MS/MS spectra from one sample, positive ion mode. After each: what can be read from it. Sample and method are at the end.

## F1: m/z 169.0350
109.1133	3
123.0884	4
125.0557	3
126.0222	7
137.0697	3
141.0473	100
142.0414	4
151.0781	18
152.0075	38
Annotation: Best ion formula, uncertain: C5H5N4O3+. A better scan would help confirm this. Some main peaks are unassigned, so the spectrum may be mixed. Retention time: 190 s.

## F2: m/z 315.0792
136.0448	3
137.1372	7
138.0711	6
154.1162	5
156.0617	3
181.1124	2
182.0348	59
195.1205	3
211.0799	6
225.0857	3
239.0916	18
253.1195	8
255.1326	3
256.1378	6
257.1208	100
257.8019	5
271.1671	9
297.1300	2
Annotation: Best ion formula, uncertain: C10H16N2NaO8+. A better scan would help confirm this. Some main peaks are unassigned, so the spectrum may be mixed. Retention time: 190 s.

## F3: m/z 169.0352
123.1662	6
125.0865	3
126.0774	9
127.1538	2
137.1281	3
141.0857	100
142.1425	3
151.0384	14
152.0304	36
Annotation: Best ion formula, uncertain: C5H5N4O3+. A better scan would help confirm this. Some main peaks are unassigned, so the spectrum may be mixed. Retention time: 191 s.

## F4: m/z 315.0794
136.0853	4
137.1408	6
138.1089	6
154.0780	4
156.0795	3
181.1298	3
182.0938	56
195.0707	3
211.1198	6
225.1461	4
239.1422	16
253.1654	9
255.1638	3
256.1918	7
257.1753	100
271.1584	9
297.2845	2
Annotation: Best ion formula, uncertain: C10H16N2NaO8+. A better scan would help confirm this. Some main peaks are unassigned, so the spectrum may be mixed. Retention time: 191 s.

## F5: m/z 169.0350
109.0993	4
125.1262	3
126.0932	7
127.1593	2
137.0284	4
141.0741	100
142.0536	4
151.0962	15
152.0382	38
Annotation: The ion is C5H5N4O3+. A better scan would help confirm this. Some main peaks are unassigned, so the spectrum may be mixed. Retention time: 192 s.

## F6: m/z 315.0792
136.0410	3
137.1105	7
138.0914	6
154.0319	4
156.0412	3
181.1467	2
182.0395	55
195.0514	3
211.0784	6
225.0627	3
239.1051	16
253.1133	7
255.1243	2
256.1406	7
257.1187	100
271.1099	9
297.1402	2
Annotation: Best ion formula, uncertain: C10H16N2NaO8+. A better scan would help confirm this. Some main peaks are unassigned, so the spectrum may be mixed. Retention time: 192 s.

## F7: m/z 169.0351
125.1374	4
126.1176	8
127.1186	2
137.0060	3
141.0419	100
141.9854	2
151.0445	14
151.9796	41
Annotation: Likely Uric acid, O=c1[nH]c(=O)c2[nH]c(O)nc2[nH]1 (C5H4N4O3, [M+H]+). A better scan would help confirm this. Retention time: 193 s.
Structure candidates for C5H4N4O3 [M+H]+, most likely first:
  Uric acid, O=c1[nH]c(=O)c2[nH]c(O)nc2[nH]1 (0.73)
  none of these (0.27)
Fragment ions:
  141.0419 C4H5N4O2+

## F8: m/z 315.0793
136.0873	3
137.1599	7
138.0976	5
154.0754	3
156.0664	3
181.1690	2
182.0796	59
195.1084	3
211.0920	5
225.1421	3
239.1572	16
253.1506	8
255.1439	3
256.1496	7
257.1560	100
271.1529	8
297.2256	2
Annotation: Best ion formula, uncertain: C10H16N2NaO8+. A better scan would help confirm this. Some main peaks are unassigned, so the spectrum may be mixed. Retention time: 193 s.

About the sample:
Organism or sample type: Homo sapiens
Acquired on: LTQ Orbitrap Velos (Thermo Scientific)
Preparation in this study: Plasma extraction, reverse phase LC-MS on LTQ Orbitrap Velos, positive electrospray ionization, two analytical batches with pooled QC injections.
Material: maternal plasma
Data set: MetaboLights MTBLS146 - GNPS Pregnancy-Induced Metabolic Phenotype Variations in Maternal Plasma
